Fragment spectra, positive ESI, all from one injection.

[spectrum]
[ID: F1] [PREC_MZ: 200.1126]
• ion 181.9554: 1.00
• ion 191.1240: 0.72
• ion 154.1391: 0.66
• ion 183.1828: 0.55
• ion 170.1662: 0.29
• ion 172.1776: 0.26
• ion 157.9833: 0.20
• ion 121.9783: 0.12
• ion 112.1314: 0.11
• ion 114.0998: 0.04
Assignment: Ion formula C6H18NO6+; adduct and structure open. This ion alone may not settle the call. Some main peaks are unassigned, so the spectrum may be mixed. RT 744 s. Energy setting: 35.

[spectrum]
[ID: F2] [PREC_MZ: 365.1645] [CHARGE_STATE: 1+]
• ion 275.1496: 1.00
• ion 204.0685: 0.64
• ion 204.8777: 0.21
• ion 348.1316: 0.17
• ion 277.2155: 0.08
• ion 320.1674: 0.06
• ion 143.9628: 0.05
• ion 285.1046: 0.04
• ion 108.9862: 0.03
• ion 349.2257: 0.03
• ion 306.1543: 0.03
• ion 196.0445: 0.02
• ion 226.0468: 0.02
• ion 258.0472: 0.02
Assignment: Candidate ion formulas, none certain: C17H25N4O3S+, score 0.12. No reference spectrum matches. RT 744 s. Energy setting: 35.

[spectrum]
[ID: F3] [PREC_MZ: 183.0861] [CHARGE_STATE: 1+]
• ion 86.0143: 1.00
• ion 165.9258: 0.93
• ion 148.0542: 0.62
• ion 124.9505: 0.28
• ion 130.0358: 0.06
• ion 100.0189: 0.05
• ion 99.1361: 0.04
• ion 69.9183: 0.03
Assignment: Ion formula C6H15O6+; adduct and structure open. This scan alone may not settle the call. Some main peaks are unassigned, so the spectrum may be mixed. RT 744 s. Energy setting: 35.

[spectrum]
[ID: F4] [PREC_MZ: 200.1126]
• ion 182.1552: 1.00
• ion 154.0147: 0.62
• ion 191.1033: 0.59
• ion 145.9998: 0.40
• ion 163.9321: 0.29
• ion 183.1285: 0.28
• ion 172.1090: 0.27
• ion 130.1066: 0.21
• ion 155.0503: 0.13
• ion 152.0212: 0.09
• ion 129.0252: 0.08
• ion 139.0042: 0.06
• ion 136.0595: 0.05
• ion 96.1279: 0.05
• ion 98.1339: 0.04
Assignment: Ion formula C6H18NO6+; adduct and structure open. This ion alone may not settle the call. Some main peaks are unassigned, so the spectrum may be mixed. RT 748 s. Energy setting: 35.

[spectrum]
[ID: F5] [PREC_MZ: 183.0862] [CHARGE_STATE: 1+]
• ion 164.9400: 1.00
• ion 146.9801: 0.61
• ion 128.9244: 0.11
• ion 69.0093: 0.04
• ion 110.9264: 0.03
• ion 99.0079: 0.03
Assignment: Ion formula C6H15O6+; adduct and structure open. This scan alone may not settle the call. Some main peaks are unassigned, so the spectrum may be mixed. RT 759 s. Energy setting: 35.

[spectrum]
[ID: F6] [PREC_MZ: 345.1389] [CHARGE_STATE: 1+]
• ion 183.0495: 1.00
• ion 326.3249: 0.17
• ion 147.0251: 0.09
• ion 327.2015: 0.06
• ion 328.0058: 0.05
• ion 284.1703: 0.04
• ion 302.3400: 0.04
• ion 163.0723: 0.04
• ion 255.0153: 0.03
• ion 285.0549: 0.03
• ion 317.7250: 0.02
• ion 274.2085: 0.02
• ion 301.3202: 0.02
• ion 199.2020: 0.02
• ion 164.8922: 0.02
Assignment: Ion formula probably C12H25O11+. Confidence 0.71. RT 760 s. Energy setting: 35.

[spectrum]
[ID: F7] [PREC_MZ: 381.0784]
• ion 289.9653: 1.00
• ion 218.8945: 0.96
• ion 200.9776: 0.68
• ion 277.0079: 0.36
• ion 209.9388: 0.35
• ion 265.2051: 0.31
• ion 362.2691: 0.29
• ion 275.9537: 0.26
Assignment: Reads as inorganic or metal-containing ion. Confidence 0.65. RT 760 s. Energy setting: 35.

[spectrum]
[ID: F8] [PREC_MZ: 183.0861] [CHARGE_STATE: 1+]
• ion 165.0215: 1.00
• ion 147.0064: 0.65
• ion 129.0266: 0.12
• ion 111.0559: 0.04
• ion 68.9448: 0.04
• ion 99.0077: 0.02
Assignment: Ion formula C6H15O6+; adduct and structure open. This scan alone may not settle the call. Some main peaks are unassigned, so the spectrum may be mixed. RT 761 s. Energy setting: 35.

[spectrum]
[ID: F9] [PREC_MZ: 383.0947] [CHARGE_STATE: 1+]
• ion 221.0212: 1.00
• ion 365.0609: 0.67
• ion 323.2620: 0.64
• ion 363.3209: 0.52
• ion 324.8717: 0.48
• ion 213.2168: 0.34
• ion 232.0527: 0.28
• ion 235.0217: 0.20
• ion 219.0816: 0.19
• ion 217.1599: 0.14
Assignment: Ion formula probably C12H24KO11+. This ion alone may not settle the call. Some main peaks are unassigned, so the spectrum may be mixed. RT 761 s. Energy setting: 35.

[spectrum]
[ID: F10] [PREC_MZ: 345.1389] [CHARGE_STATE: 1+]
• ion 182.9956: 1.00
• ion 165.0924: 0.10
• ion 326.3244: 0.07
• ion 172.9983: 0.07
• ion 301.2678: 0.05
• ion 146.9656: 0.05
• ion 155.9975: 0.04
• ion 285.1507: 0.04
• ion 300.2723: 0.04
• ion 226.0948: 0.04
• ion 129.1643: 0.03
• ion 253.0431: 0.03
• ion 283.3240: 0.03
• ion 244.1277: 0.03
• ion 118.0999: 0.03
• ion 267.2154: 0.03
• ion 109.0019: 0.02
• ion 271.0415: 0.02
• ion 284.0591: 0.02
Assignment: Ion formula probably C12H25O11+. This scan alone may not settle the call. Some main peaks are unassigned, so the spectrum may be mixed. RT 762 s. Energy setting: 35.

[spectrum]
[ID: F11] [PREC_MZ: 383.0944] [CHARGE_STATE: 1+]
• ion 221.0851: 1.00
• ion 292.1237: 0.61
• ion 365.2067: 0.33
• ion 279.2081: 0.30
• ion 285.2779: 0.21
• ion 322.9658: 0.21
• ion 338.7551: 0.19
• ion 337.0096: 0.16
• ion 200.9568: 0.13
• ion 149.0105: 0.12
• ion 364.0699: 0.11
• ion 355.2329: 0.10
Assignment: Ion formula probably C12H24KO11+. This ion alone may not settle the call. Some main peaks are unassigned, so the spectrum may be mixed. RT 763 s. Energy setting: 35.

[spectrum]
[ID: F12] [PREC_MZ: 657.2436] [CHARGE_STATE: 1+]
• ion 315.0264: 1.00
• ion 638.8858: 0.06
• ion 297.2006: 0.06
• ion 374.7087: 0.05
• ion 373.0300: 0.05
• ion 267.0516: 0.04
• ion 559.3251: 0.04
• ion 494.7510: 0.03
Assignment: Formula: undetermined. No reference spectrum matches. RT 766 s. Energy setting: 35.

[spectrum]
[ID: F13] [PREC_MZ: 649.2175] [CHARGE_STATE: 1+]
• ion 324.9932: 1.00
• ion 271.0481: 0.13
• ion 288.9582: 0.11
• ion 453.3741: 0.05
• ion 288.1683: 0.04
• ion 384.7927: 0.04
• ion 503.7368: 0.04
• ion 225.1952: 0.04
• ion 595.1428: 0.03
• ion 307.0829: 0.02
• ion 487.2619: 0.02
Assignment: Candidate ion formulas, none certain: C23H38N4NaO16+, score 0.34. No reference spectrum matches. RT 789 s. Energy setting: 35.

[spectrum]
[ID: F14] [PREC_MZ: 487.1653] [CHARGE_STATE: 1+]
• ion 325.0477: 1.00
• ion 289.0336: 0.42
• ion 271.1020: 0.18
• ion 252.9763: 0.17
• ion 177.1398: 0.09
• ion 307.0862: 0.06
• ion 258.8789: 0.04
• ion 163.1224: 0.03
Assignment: Candidate ion formulas, none certain: C26H26F3N2O2S+, score 0.61. The first would be C26H25F3N2O2S as [M+H]+. If C26H26F3N2O2S+: fragments: 325.0477 C19H8F3O2+, 177.1398 C8H18FN2O+. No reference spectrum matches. RT 789 s. Energy setting: 35.

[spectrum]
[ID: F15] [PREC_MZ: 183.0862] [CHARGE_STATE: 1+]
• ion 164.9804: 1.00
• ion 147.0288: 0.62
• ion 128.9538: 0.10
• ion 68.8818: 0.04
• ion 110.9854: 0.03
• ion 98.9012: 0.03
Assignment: Ion formula probably C6H15O6+. Some main peaks are unassigned, so the spectrum may be mixed. RT 795 s. Energy setting: 35.

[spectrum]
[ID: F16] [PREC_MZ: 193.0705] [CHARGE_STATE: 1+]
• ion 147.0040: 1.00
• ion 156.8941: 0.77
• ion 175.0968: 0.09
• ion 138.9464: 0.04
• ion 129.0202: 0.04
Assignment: Ion formula probably C7H13O6+. Some main peaks are unassigned, so the spectrum may be mixed. RT 808 s. Energy setting: 35.

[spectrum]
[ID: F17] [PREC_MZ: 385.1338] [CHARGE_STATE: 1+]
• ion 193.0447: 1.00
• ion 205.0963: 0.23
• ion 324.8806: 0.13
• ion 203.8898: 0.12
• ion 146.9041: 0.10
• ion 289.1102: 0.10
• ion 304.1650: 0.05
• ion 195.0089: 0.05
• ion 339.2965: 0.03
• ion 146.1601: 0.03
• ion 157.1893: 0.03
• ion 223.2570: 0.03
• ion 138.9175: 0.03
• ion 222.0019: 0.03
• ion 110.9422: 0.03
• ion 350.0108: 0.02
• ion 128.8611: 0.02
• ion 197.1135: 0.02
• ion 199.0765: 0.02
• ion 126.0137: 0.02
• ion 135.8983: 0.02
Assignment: Formula: undetermined. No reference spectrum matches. RT 809 s. Energy setting: 35.

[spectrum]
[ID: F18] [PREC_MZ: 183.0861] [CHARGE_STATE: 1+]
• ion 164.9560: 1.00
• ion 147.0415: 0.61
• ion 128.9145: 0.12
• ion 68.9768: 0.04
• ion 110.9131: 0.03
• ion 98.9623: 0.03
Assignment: Ion formula probably C6H15O6+. This scan alone may not settle the call. Some main peaks are unassigned, so the spectrum may be mixed. RT 821 s. Energy setting: 35.

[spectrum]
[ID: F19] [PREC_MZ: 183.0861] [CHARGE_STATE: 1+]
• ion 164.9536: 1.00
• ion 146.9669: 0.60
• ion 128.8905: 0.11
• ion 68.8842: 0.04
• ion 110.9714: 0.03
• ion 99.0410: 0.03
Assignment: Ion formula probably C6H15O6+. Some main peaks are unassigned, so the spectrum may be mixed. RT 826 s. Energy setting: 35.

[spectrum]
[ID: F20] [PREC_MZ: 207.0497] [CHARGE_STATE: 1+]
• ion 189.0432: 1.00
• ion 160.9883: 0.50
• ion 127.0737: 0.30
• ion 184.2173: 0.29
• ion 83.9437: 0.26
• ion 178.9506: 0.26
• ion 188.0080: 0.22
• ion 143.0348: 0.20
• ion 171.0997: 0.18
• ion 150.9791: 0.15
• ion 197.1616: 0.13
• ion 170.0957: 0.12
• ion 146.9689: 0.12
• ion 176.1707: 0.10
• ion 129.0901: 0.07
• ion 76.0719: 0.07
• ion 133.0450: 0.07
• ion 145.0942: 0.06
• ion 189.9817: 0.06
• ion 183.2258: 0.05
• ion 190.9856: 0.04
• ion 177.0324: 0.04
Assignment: Neutral losses: CH2O2 + H2O to 143.0348. Formula: undetermined. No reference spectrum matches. RT 826 s. Energy setting: 35.

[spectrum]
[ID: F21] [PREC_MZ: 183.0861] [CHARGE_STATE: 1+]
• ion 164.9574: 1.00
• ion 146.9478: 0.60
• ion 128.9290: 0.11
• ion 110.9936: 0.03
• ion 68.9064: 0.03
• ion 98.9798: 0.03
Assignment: Ion formula probably C6H15O6+. Some main peaks are unassigned, so the spectrum may be mixed. RT 850 s. Energy setting: 35.

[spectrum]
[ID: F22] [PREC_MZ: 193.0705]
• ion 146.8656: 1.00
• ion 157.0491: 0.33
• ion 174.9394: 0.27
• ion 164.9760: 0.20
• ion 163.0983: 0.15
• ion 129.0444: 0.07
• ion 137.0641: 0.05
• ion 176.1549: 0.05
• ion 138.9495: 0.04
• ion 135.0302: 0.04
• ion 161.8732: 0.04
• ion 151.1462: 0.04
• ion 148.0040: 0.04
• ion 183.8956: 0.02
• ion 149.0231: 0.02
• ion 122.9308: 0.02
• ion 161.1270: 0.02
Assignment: Neutral losses: 2 H2O to 157.0491. Formula: undetermined. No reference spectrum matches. RT 878 s. Energy setting: 35.

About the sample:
Listed for the study as a whole: Petroselinum crispum, blank sample
Mass spectrometer: LTQ-FT (Thermo Fisher Scientific)
Run details: cultivar: Paramount; tissue: shoot; treatment: greenhouse grown, 34S labeled; organism: Petroselinum crispum
Data set: LC-MS analysis of parsley
